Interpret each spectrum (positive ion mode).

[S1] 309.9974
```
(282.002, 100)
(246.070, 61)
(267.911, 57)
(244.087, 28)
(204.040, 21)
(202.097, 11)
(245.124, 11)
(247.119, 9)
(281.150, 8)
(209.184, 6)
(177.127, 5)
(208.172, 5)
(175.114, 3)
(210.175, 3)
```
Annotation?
Likely inorganic or metal-containing ion. A better scan would help confirm this. It comes off at 258 s. Energy setting: 35.

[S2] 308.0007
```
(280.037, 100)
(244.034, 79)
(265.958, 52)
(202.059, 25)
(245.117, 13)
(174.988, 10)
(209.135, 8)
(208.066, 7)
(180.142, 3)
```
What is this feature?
Likely inorganic or metal-containing ion. A better scan would help confirm this. It comes off at 260 s. Energy setting: 35.

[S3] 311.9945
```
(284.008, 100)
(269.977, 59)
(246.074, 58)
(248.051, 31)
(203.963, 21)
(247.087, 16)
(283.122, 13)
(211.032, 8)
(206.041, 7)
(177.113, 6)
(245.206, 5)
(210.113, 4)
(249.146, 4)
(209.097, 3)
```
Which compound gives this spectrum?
Likely metal adduct ion. A better scan would help confirm this. It comes off at 255 s. Energy setting: 35.

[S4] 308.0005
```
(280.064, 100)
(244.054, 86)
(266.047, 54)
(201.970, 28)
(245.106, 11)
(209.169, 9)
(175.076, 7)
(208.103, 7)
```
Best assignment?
Likely inorganic or metal-containing ion. A better scan would help confirm this. It comes off at 254 s. Energy setting: 35.

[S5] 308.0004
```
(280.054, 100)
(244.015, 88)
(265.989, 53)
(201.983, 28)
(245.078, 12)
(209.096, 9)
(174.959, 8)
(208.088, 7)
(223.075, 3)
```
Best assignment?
Likely inorganic or metal-containing ion. A better scan would help confirm this. It comes off at 262 s. Energy setting: 35.

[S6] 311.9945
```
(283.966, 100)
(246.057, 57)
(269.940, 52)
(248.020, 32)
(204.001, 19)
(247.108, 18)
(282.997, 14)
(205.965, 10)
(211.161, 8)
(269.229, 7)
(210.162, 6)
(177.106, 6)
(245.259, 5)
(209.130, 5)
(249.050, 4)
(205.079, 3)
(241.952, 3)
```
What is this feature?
Likely metal adduct ion. A better scan would help confirm this. It comes off at 253 s. Energy setting: 35.

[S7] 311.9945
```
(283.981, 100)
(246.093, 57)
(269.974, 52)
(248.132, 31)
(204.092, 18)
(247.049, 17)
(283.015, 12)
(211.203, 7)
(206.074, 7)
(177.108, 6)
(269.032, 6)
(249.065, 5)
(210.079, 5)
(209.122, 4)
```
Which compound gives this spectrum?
Likely metal adduct ion. A better scan would help confirm this. It comes off at 258 s. Energy setting: 35.

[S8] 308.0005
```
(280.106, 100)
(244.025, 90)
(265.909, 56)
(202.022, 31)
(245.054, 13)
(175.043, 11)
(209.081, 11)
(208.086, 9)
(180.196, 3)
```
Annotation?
Likely inorganic or metal-containing ion. A better scan would help confirm this. It comes off at 257 s. Energy setting: 35.

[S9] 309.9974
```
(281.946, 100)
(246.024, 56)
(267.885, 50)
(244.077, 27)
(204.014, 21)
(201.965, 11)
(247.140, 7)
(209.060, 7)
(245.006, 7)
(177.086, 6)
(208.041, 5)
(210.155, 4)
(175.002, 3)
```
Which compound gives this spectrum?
Likely inorganic or metal-containing ion. A better scan would help confirm this. It comes off at 254 s. Energy setting: 35.

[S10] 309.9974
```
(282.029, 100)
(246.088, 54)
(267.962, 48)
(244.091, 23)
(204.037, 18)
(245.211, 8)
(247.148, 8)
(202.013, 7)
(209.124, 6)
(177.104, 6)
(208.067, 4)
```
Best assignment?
Likely inorganic or metal-containing ion. A better scan would help confirm this. It comes off at 253 s. Energy setting: 35.

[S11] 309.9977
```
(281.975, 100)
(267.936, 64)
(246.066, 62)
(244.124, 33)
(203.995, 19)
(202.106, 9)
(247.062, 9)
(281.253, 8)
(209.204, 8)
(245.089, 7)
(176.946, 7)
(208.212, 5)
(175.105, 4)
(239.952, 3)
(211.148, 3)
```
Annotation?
Likely inorganic or metal-containing ion. A better scan would help confirm this. It comes off at 256 s. Energy setting: 35.

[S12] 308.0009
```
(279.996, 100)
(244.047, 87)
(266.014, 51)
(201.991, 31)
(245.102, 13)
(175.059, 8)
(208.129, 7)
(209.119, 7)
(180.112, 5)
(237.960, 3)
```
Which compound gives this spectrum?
Likely inorganic or metal-containing ion. A better scan would help confirm this. It comes off at 256 s. Energy setting: 35.

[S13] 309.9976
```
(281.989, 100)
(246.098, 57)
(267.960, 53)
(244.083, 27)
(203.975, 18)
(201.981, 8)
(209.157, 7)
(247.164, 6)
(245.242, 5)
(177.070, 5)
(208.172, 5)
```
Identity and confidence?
Likely inorganic or metal-containing ion. A better scan would help confirm this. It comes off at 260 s. Energy setting: 35.

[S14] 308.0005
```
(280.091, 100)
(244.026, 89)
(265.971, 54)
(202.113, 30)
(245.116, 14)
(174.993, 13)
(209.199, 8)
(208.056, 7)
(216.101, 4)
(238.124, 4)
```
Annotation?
Likely inorganic or metal-containing ion. A better scan would help confirm this. It comes off at 252 s. Energy setting: 35.

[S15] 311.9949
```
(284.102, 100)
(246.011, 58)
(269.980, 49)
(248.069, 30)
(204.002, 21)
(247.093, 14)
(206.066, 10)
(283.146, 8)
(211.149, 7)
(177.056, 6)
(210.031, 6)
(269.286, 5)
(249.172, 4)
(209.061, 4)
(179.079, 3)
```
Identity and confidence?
Likely metal adduct ion. A better scan would help confirm this. It comes off at 256 s. Energy setting: 35.

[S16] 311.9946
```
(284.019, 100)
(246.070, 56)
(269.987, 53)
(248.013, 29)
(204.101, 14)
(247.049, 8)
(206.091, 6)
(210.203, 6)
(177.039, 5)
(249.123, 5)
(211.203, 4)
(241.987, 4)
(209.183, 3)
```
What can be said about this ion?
Likely metal adduct ion. A better scan would help confirm this. It comes off at 261 s. Energy setting: 35.

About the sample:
Source given for the study: Brassica oleracea var. capitata
Acquired on: LTQ-FT (Thermo Fisher Scientific)
Run details: tissue: leaf; cultivar: Kanroku; organism: Brassica oleracea var. capitata
Dataset: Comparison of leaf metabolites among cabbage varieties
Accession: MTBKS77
